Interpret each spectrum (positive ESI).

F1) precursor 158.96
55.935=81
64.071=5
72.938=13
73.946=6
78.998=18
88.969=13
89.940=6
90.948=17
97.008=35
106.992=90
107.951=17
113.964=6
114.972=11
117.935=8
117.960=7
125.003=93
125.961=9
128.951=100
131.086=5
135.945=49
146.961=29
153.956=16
Reads as inorganic or metal-containing ion. Observed at 2.0 min.

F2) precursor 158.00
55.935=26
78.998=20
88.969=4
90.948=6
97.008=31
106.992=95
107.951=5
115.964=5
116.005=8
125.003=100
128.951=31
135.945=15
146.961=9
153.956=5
Reads as inorganic or metal-containing ion. Observed at 2.0 min.

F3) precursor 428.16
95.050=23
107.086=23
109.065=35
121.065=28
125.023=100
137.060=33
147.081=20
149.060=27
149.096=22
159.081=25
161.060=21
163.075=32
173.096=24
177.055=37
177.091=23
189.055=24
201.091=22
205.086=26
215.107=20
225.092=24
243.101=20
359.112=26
Reads as calcium adduct ion (CaC18H30NO8+). Observed at 2.0 min.

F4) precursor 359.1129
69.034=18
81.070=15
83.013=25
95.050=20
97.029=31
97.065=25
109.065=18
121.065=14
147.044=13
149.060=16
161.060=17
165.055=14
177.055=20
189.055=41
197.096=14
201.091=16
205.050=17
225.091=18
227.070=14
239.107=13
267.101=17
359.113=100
By mass alone: 121.065 C8H9O+, 109.065 C7H9O+, 97.065 C6H9O+, 97.029 C5H5O2+, 95.050 C6H7O+, 83.013 C4H3O2+, 81.070 C6H9+. No formula scored well. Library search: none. Observed at 2.0 min.

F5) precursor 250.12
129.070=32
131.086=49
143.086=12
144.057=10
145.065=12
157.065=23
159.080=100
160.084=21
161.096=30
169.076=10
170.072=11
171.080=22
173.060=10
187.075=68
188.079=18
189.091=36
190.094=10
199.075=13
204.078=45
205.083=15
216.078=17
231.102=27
By mass alone: 171.080 C12H11O+, 143.086 C11H11+, 131.086 C10H11+, 129.070 C10H9+. No formula scored well. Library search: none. Observed at 2.0 min.

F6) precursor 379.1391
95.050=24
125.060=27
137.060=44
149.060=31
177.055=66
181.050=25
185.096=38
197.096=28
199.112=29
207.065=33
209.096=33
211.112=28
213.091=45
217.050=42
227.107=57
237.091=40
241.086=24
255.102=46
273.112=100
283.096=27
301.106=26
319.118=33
By mass alone: 125.060 C7H9O2+, 95.050 C6H7O+. No formula scored well. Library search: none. Observed at 2.0 min.

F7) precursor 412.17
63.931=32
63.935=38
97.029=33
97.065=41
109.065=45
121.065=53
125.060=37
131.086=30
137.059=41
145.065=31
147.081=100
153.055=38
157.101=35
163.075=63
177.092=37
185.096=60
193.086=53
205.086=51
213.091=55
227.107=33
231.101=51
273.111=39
By mass alone: 157.101 C12H13+, 153.055 C8H9O3+, 131.086 C10H11+, 125.060 C7H9O2+, 121.065 C8H9O+, 109.065 C7H9O+, 97.065 C6H9O+, 97.029 C5H5O2+. No formula scored well. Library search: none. Observed at 2.1 min.

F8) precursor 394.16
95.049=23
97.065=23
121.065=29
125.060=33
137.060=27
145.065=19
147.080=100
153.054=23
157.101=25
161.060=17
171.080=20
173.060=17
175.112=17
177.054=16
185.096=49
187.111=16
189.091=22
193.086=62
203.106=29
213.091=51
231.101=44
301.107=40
By mass alone: 157.101 C12H13+, 153.054 C8H9O3+, 125.060 C7H9O2+, 121.065 C8H9O+, 97.065 C6H9O+, 95.049 C6H7O+. No formula scored well. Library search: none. Observed at 2.1 min.

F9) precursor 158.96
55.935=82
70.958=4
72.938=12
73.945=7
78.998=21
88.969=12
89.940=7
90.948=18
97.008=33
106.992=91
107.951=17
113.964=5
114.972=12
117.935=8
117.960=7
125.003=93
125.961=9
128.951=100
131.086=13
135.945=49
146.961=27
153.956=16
Reads as inorganic or metal-containing ion. Observed at 2.1 min.

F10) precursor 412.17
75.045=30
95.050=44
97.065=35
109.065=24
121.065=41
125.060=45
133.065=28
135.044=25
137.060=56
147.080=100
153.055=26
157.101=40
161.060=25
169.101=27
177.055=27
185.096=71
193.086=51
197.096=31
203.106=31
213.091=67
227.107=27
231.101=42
By mass alone: 169.101 C13H13+, 157.101 C12H13+, 153.055 C8H9O3+, 125.060 C7H9O2+, 121.065 C8H9O+, 109.065 C7H9O+, 97.065 C6H9O+, 95.050 C6H7O+, 75.045 C3H7O2+. No formula scored well. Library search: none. Observed at 2.1 min.

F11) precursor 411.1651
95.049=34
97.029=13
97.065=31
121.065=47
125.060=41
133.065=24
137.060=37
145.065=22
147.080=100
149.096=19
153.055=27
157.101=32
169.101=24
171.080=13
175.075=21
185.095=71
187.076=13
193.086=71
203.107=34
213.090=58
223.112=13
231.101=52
By mass alone: 169.101 C13H13+, 157.101 C12H13+, 153.055 C8H9O3+, 149.096 C10H13O+, 147.080 C10H11O+, 125.060 C7H9O2+, 121.065 C8H9O+, 97.065 C6H9O+, 97.029 C5H5O2+, 95.049 C6H7O+. No formula scored well. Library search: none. Observed at 2.2 min.

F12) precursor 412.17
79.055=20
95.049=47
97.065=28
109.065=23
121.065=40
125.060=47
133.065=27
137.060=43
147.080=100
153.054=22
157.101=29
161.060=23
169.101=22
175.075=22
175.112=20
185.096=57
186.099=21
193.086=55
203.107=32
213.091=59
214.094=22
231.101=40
By mass alone: 169.101 C13H13+, 157.101 C12H13+, 153.054 C8H9O3+, 125.060 C7H9O2+, 121.065 C8H9O+, 109.065 C7H9O+, 97.065 C6H9O+, 95.049 C6H7O+, 79.055 C6H7+. No formula scored well. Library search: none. Observed at 2.2 min.

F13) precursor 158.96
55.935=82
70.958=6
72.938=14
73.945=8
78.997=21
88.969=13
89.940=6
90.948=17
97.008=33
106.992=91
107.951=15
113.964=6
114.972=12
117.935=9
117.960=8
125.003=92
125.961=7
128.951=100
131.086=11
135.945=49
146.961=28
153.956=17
Reads as inorganic or metal-containing ion. Observed at 2.2 min.

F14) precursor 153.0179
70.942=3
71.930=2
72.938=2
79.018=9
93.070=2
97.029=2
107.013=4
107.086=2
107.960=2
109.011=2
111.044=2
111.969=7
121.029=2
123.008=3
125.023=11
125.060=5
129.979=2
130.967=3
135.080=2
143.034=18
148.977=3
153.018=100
By mass alone: 125.023 C6H5O3+, 97.029 C5H5O2+, 79.018 C5H3O+. No formula scored well. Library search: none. Observed at 2.2 min.

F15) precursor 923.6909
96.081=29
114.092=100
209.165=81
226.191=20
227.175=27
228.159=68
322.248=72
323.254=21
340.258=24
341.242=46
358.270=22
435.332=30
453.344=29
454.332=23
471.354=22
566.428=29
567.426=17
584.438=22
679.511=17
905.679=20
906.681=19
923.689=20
By mass alone: 114.092 C6H12NO+, 96.081 C6H10N+. No formula scored well. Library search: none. Observed at 2.2 min.

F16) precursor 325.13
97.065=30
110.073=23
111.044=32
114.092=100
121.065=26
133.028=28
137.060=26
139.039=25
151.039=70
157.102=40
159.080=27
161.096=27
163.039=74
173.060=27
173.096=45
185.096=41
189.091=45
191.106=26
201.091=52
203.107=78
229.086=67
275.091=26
By mass alone: 159.080 C11H11O+, 157.102 C12H13+, 139.039 C7H7O3+, 121.065 C8H9O+, 114.092 C6H12NO+, 111.044 C6H7O2+, 97.065 C6H9O+. No formula scored well. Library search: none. Observed at 2.3 min.

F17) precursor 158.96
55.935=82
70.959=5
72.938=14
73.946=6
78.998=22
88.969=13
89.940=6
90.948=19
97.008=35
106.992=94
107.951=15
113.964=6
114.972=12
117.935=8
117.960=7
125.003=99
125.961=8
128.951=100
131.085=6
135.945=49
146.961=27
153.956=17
Reads as inorganic or metal-containing ion. Observed at 2.3 min.

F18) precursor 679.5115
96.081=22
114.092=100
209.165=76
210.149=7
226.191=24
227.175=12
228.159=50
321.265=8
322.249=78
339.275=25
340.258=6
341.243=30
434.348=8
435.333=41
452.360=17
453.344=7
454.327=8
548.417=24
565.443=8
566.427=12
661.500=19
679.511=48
By mass alone: 114.092 C6H12NO+, 96.081 C6H10N+. No formula scored well. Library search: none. Observed at 2.3 min.

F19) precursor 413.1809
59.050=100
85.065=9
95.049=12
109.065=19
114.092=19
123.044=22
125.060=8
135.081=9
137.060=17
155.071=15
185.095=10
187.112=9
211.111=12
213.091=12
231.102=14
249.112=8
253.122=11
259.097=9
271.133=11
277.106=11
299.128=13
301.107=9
By mass alone: 155.071 C8H11O3+, 135.081 C9H11O+, 125.060 C7H9O2+, 123.044 C7H7O2+, 114.092 C6H12NO+, 109.065 C7H9O+, 95.049 C6H7O+, 85.065 C5H9O+. No formula scored well. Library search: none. Observed at 2.3 min.

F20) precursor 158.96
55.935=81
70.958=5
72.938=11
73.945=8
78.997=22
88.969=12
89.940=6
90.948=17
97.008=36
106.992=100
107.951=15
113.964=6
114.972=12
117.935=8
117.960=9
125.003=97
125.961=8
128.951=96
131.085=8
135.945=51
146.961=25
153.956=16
Reads as inorganic or metal-containing ion. Observed at 2.3 min.

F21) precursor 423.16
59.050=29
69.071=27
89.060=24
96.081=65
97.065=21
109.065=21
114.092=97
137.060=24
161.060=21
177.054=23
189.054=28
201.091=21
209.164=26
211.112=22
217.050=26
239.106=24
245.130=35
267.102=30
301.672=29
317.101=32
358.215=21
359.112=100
By mass alone: 114.092 C6H12NO+, 109.065 C7H9O+, 97.065 C6H9O+, 96.081 C6H10N+, 89.060 C4H9O2+. No formula scored well. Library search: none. Observed at 2.4 min.

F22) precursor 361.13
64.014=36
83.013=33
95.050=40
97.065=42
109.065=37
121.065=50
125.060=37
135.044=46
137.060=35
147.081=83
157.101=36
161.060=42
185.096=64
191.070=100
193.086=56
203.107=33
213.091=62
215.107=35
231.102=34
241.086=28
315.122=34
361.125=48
By mass alone: 157.101 C12H13+, 137.060 C8H9O2+, 125.060 C7H9O2+, 121.065 C8H9O+, 109.065 C7H9O+, 97.065 C6H9O+, 95.050 C6H7O+, 83.013 C4H3O2+. No formula scored well. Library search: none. Observed at 2.4 min.

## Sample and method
Species: Euphorbiaceae
Acquired on: Q-Exactive Plus
Preparation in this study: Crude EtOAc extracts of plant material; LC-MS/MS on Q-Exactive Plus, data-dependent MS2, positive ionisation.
Method: Q-Exactive Plus, ddMS2, positive mode
Setting: New Caledonia
Extract: ethyl acetate
Material: plant crude extract
Data set: New Caledonian Euphorbiaceae part2
